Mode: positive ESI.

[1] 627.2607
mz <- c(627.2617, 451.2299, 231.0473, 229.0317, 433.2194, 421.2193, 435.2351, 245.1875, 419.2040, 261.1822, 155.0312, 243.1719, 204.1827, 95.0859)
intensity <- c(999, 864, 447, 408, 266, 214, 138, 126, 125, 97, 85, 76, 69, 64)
assignment <- c("precursor", "C22H36NaO8+ loss of C6H8O6", "C7H12NaO7+", "C7H10NaO7+", "C22H34NaO7+ loss of C6H10O7", "C21H34NaO7+", "C22H36NaO7+ loss of C6H8O7", "C15H26NaO+", "C21H32NaO7+", "C15H26NaO2+", "C5H8NaO4+", "C15H24NaO+", NA, "C7H11+")
Ion formula probably C28H44NaO14+. Another ion of the same compound would help confirm this. Estimated probability 0.74. tR 3.9 min.

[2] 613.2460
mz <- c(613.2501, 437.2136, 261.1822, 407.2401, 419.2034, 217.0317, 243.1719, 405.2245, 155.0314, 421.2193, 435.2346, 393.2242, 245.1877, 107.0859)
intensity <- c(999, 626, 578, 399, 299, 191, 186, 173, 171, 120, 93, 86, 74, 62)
assignment <- c("precursor", NA, "C15H26NaO2+", "C21H36NaO6+", "C21H32NaO7+ loss of C6H10O7", "C6H10NaO7+", "C15H24NaO+", "C21H34NaO6+", "C5H8NaO4+", "C21H34NaO7+ loss of C6H8O7", "C22H36NaO7+ loss of C5H6O7", "C20H34NaO6+", "C15H26NaO+", "C8H11+")
Likely formula C27H42O14 ([M+Na]+, ion C27H42NaO14+). A better scan would help confirm this. Estimated probability 0.72. tR 3.9 min.

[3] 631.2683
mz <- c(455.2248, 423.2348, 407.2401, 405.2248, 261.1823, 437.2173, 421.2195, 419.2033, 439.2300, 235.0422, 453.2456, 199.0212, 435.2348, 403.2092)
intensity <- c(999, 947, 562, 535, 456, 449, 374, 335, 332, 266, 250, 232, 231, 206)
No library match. Candidate ion formulas, none certain: C32H43N2O9S+ 0.19. tR 3.8 min.

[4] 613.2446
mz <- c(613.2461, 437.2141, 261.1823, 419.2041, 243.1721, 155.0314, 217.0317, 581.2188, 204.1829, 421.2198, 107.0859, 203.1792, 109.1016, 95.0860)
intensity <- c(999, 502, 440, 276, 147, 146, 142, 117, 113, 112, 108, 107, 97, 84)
assignment <- c("precursor", "C21H34NaO8+ loss of C6H8O6", "C15H26NaO2+", "C21H32NaO7+ loss of C6H10O7", "C15H24NaO+", "C5H8NaO4+", "C6H10NaO7+", NA, NA, "C21H34NaO7+ loss of C6H8O7", "C8H11+", "C15H23+", "C8H13+", "C7H11+")
Likely formula C27H42O14 ([M+Na]+, ion C27H42NaO14+). Estimated probability 0.77. tR 3.6 min.

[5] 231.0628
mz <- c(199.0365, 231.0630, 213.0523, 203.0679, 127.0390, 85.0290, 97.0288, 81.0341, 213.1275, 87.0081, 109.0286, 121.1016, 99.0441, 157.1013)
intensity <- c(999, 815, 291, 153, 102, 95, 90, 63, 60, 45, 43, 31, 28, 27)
assignment <- c("C10H8NaO3+ loss of CH4O", "precursor", "C11H10NaO3+ loss of H2O", "C10H12NaO3+ loss of CO", "C6H7O3+ loss of C5H5NaO", "C4H5O2+ loss of C7H7NaO2", "C5H5O2+ loss of C6H7NaO2", "C5H5O+ loss of C6H7NaO3", NA, "C3H3O3+ loss of C8H9NaO", "C6H5O2+ loss of C5H7NaO2", NA, NA, NA)
Likely formula C11H12O4 ([M+Na]+, ion C11H12NaO4+). A better scan would help confirm this. Estimated probability 0.79. tR 3.5 min.

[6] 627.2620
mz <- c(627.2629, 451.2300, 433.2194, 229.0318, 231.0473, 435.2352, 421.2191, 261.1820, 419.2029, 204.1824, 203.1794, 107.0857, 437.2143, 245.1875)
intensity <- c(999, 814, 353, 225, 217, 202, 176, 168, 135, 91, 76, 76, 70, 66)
assignment <- c("precursor", "C22H36NaO8+ loss of C6H8O6", "C22H34NaO7+ loss of C6H10O7", "C7H10NaO7+", "C7H12NaO7+", "C22H36NaO7+ loss of C6H8O7", "C21H34NaO7+", "C15H26NaO2+", NA, NA, "C15H23+", "C8H11+", "C21H34NaO8+ loss of C7H10O6", "C15H26NaO+")
Ion formula probably C28H44NaO14+. Another ion of the same compound would help confirm this. Estimated probability 0.52. tR 4.0 min.

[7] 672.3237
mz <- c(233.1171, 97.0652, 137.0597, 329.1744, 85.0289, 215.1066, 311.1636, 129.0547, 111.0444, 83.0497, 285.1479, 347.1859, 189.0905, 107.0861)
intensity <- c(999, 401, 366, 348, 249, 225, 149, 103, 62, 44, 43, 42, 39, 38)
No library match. Formula: undetermined. By mass alone: 129.0547 C6H9O3+, 111.0444 C6H7O2+, 97.0652 C6H9O+, 85.0289 C4H5O2+. tR 4.0 min.

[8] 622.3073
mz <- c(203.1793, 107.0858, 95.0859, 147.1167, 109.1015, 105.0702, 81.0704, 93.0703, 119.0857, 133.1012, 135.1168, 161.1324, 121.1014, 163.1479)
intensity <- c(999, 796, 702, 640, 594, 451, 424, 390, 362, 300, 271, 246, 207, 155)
assignment <- c("C15H23+", "C8H11+", "C7H11+", "C11H15+", "C8H13+", "C8H9+", "C6H9+", "C7H9+", "C9H11+", "C10H13+", "C10H15+", "C12H17+", "C9H13+", "C12H19+")
Ion formula probably C28H48NO14+. Estimated probability 0.58. tR 4.0 min.

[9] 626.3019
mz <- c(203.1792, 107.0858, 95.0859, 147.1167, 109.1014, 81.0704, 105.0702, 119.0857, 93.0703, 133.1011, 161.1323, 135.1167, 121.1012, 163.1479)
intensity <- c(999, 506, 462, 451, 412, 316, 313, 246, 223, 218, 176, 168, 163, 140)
assignment <- c("C15H23+", "C8H11+", "C7H11+", "C11H15+", "C8H13+", "C6H9+", "C8H9+", "C9H11+", "C7H9+", "C10H13+", "C12H17+", "C10H15+", "C9H13+", "C12H19+")
Likely formula C27H44O15 ([M+NH4]+, ion C27H48NO15+). Estimated probability 0.77. tR 3.6 min.

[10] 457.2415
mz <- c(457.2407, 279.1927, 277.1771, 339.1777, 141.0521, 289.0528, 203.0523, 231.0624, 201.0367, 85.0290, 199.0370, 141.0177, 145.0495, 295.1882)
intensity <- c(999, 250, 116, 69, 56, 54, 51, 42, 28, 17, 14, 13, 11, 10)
assignment <- c("precursor", "C15H28NaO3+ loss of C6H10O6", "C15H26NaO3+ loss of C6H12O6", "C16H28NaO6+ loss of C5H10O3", "C5H10NaO3+", "C9H14NaO9+ loss of C12H24", "C6H12NaO6+", NA, "C6H10NaO6+", "C4H5O2+", NA, "C6H5O4+", "C6H9O4+", NA)
Likely formula C21H38O9 ([M+Na]+, ion C21H38NaO9+). Estimated probability 0.78. tR 3.4 min.
Chance of each structure for C21H38O9 [M+Na]+: C=CC(C)(CCC=C(C)CC(O)C(O)C(C)(C)O)OC1OC(CO)C(O)C(O)C1O (in silico) (15%); CC(=CCOC1OC(CO)C(O)C(O)C1O)CCC=C(C)CC(O)C(O)C(C)(C)O (in silico) (3%); none of these (82%)

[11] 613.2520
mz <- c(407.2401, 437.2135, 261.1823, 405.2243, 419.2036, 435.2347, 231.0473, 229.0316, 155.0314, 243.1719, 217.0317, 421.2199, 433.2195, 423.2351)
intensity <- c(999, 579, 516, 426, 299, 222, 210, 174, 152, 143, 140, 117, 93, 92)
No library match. Candidate ion formulas, none certain: C33H38N2NaO8+ 0.13. tR 3.9 min.

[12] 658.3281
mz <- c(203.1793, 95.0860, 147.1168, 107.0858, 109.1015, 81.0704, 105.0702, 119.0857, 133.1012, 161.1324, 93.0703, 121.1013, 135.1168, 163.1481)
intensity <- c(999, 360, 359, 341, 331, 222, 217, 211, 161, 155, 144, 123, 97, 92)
assignment <- c("C15H23+", "C7H11+", "C11H15+", "C8H11+", "C8H13+", "C6H9+", "C8H9+", "C9H11+", "C10H13+", "C12H17+", "C7H9+", "C9H13+", "C10H15+", "C12H19+")
Ion formula probably C28H52NO16+. Estimated probability 0.50. tR 3.8 min.

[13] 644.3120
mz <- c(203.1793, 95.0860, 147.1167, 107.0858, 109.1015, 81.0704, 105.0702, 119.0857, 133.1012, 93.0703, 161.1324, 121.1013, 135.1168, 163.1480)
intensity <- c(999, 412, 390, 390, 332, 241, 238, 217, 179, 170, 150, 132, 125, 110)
assignment <- c("C15H23+", "C7H11+", "C11H15+", "C8H11+", "C8H13+", "C6H9+", "C8H9+", "C9H11+", "C10H13+", "C7H9+", "C12H17+", "C9H13+", "C10H15+", "C12H19+")
Ion formula probably C27H50NO16+. Another ion of the same compound would help confirm this. Estimated probability 0.71. tR 3.6 min.

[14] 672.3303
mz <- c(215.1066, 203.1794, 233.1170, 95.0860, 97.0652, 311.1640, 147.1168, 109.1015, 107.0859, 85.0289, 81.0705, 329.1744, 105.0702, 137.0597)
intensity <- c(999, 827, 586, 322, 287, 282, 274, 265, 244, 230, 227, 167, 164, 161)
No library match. Candidate ion formulas, none certain: C43H46NO6+ 0.20. By mass alone: 147.1168 C11H15+, 109.1015 C8H13+, 107.0859 C8H11+, 105.0702 C8H9+, 97.0652 C6H9O+, 95.0860 C7H11+, 85.0289 C4H5O2+, 81.0705 C6H9+. tR 3.9 min.

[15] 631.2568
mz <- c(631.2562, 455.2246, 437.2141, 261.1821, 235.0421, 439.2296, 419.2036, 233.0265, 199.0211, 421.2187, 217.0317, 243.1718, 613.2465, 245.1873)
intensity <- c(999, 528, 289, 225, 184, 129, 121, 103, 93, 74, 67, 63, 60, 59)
assignment <- c("precursor", "C21H36NaO9+ loss of C6H8O6", "C21H34NaO8+ loss of C6H10O7", "C15H26NaO2+", "C6H12NaO8+", "C21H36NaO8+ loss of C6H8O7", "C21H32NaO7+", "C6H10NaO8+", "C6H8NaO6+", NA, "C6H10NaO7+", "C15H24NaO+", "C27H42NaO14+ loss of H2O", "C15H26NaO+")
Likely formula C27H44O15 ([M+Na]+, ion C27H44NaO15+). Estimated probability 0.89. tR 3.7 min.

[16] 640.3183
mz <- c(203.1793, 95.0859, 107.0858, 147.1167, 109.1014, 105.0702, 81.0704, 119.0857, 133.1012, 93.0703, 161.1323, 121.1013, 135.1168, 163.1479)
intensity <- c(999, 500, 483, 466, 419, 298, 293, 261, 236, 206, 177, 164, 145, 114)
assignment <- c("C15H23+", "C7H11+", "C8H11+", "C11H15+", "C8H13+", "C8H9+", "C6H9+", "C9H11+", "C10H13+", "C7H9+", "C12H17+", "C9H13+", "C10H15+", "C12H19+")
Likely formula C28H46O15 ([M+NH4]+, ion C28H50NO15+). Another ion of the same compound would help confirm this. Estimated probability 0.72. tR 3.9 min.

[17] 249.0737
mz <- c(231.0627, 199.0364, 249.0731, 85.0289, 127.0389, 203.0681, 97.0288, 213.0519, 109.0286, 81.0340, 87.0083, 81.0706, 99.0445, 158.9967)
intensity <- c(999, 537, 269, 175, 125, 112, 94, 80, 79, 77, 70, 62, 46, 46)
assignment <- c("C11H12NaO4+ loss of H2O", NA, "precursor", "C4H5O2+ loss of C7H9NaO3", "C6H7O3+ loss of C5H7NaO2", "C10H12NaO3+ loss of CH2O2", "C5H5O2+ loss of C6H9NaO3", NA, "C6H5O2+ loss of C5H9NaO3", "C5H5O+ loss of C6H9NaO4", "C3H3O3+ loss of C8H11NaO2", "C6H9+ loss of C5H5NaO5", "C5H7O2+ loss of C6H7NaO3", NA)
Likely formula C11H14O5 ([M+Na]+, ion C11H14NaO5+). Estimated probability 0.74. tR 3.6 min.

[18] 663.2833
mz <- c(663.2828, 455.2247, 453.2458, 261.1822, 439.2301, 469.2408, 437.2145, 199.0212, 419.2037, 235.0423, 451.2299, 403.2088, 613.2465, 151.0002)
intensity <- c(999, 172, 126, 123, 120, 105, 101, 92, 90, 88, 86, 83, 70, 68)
assignment <- c("precursor", "C21H36NaO9+", "C22H38NaO8+", "C15H26NaO2+", "C21H36NaO8+", "C22H38NaO9+ loss of C6H10O7", "C21H34NaO8+", "C6H8NaO6+", "C21H32NaO7+", "C6H12NaO8+", "C22H36NaO8+", "C21H32NaO6+", NA, "C5H4NaO4+")
Ion formula probably C28H48NaO16+. Another ion of the same compound would help confirm this. Estimated probability 0.74. tR 3.8 min.

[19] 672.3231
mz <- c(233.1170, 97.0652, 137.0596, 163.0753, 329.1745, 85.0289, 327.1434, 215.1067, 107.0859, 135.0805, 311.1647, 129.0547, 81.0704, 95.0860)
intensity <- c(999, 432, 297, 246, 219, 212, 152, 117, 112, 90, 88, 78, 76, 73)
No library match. Candidate ion formulas, none certain: C32H50NO14+ 0.44. By mass alone: 135.0805 C9H11O+, 129.0547 C6H9O3+, 107.0859 C8H11+, 97.0652 C6H9O+, 95.0860 C7H11+, 85.0289 C4H5O2+, 81.0704 C6H9+. tR 4.0 min.

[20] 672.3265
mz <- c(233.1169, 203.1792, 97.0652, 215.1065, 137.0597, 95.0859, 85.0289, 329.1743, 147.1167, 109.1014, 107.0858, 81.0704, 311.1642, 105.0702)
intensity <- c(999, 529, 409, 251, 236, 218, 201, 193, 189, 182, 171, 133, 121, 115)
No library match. Formula: undetermined. By mass alone: 147.1167 C11H15+, 109.1014 C8H13+, 107.0858 C8H11+, 105.0702 C8H9+, 97.0652 C6H9O+, 95.0859 C7H11+, 85.0289 C4H5O2+, 81.0704 C6H9+. tR 3.9 min.

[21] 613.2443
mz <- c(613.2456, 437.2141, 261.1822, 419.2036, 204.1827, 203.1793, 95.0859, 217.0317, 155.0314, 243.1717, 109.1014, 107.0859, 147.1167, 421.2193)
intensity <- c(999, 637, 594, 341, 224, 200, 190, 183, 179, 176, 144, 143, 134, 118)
assignment <- c("precursor", "C21H34NaO8+ loss of C6H8O6", "C15H26NaO2+", "C21H32NaO7+ loss of C6H10O7", NA, "C15H23+", "C7H11+", "C6H10NaO7+", "C5H8NaO4+", "C15H24NaO+", "C8H13+", "C8H11+", "C11H15+", "C21H34NaO7+ loss of C6H8O7")
Likely formula C27H42O14 ([M+Na]+, ion C27H42NaO14+). Estimated probability 0.77. tR 3.7 min.

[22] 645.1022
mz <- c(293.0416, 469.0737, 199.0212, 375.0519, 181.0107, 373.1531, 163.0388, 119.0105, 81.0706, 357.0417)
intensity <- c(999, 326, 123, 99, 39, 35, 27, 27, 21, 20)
assignment <- c("C15H10NaO5+", "C21H18NaO11+ loss of C6H8O6", "C6H8NaO6+", "C21H11O7+", NA, NA, NA, NA, NA, NA)
[M+Na]+ of C27H26O17; a weak lead is O=C(O)C1OC(Oc2cc3oc(-c4ccccc4)cc(=O)c3c(O)c2OC2OC(C(=O)O)C(O)C(O)C2O)C(O)C(O)C1O or something close to it. Estimated probability 0.50. tR 3.4 min.

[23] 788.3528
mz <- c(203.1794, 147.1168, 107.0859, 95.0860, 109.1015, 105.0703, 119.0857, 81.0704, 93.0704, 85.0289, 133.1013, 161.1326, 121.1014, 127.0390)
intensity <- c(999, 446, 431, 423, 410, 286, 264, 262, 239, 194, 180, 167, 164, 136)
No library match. Formula: undetermined. By mass alone: 161.1326 C12H17+, 147.1168 C11H15+, 133.1013 C10H13+, 127.0390 C6H7O3+, 121.1014 C9H13+, 119.0857 C9H11+, 109.1015 C8H13+, 107.0859 C8H11+, 105.0703 C8H9+, 95.0860 C7H11+, 93.0704 C7H9+, 85.0289 C4H5O2+, 81.0704 C6H9+. tR 3.6 min.

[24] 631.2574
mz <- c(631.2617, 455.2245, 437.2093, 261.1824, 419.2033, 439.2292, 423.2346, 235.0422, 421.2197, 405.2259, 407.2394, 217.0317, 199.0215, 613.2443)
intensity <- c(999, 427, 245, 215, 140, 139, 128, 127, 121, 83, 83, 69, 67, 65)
assignment <- c("precursor", "C21H36NaO9+ loss of C6H8O6", NA, "C15H26NaO2+", "C21H32NaO7+", NA, "C21H36NaO7+", "C6H12NaO8+", "C21H34NaO7+", "C21H34NaO6+", NA, "C6H10NaO7+", "C6H8NaO6+", NA)
Likely formula C27H44O15 ([M+Na]+, ion C27H44NaO15+). Estimated probability 0.87. tR 3.9 min.

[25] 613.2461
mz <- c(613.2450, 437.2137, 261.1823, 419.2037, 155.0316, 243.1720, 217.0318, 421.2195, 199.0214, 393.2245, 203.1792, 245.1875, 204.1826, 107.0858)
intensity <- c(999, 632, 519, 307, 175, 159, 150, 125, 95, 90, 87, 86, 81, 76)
assignment <- c("precursor", NA, "C15H26NaO2+", "C21H32NaO7+ loss of C6H10O7", "C5H8NaO4+", "C15H24NaO+", "C6H10NaO7+", "C21H34NaO7+ loss of C6H8O7", "C6H8NaO6+", "C20H34NaO6+", "C15H23+", "C15H26NaO+", NA, "C8H11+")
Likely formula C27H42O14 ([M+Na]+, ion C27H42NaO14+). Estimated probability 0.78. tR 3.8 min.

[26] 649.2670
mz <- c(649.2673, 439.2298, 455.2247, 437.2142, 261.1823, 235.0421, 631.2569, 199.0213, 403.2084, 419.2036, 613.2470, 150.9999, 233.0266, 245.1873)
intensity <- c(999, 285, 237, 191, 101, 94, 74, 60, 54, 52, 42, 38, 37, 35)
assignment <- c("precursor", "C21H36NaO8+", "C21H36NaO9+ loss of C6H10O7", "C21H34NaO8+", "C15H26NaO2+", "C6H12NaO8+", "C27H44NaO15+ loss of H2O", "C6H8NaO6+", "C21H32NaO6+", "C21H32NaO7+", NA, "C5H4NaO4+", "C6H10NaO8+", "C15H26NaO+")
Likely formula C27H46O16 ([M+Na]+, ion C27H46NaO16+). Estimated probability 0.71. tR 3.6 min.

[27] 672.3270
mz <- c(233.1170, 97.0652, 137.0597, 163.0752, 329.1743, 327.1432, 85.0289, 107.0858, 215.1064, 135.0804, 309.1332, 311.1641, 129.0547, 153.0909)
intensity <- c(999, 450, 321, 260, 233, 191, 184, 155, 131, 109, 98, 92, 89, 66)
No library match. Candidate ion formulas, none certain: C38H46N3O8+ 0.11. By mass alone: 135.0804 C9H11O+, 129.0547 C6H9O3+, 107.0858 C8H11+, 97.0652 C6H9O+, 85.0289 C4H5O2+. tR 4.0 min.

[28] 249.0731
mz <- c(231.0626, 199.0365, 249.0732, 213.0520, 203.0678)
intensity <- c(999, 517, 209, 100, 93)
assignment <- c("C11H12NaO4+ loss of H2O", NA, "precursor", NA, "C10H12NaO3+ loss of CH2O2")
Tentatively Genipin, COC(=O)C1=COC(O)C2C(CO)=CCC12 (C11H14O5, [M+Na]+). Likely class: Prenol lipids. Estimated probability 0.58. tR 3.4 min.
Chance of each structure for C11H14O5 [M+Na]+: Genipin, COC(=O)C1=COC(O)C2C(CO)=CCC12 (58%); COC(=O)C1=C2CCC(C)=C2C(O)OC1O (7%); none of these (35%)

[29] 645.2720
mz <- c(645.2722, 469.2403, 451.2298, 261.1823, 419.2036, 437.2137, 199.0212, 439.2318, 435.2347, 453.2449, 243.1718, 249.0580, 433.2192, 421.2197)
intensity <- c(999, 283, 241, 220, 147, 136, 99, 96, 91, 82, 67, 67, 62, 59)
assignment <- c("precursor", "C22H38NaO9+ loss of C6H8O6", "C22H36NaO8+ loss of C6H10O7", "C15H26NaO2+", "C21H32NaO7+", NA, "C6H8NaO6+", "C21H36NaO8+", "C22H36NaO7+", NA, "C15H24NaO+", "C7H14NaO8+", "C22H34NaO7+", "C21H34NaO7+")
Likely formula C28H46O15 ([M+Na]+, ion C28H46NaO15+). Estimated probability 0.78. tR 3.9 min.

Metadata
Organism: Stachytarpheta cayennensis
Acquired on: Q Exactive
Sample: extract: methanol-water (4:1); latitude and longitude as deposited: 21.62 N, 158.02 W; material: plant; method: C18 reverse phase, positive mode, Q Exactive
Project: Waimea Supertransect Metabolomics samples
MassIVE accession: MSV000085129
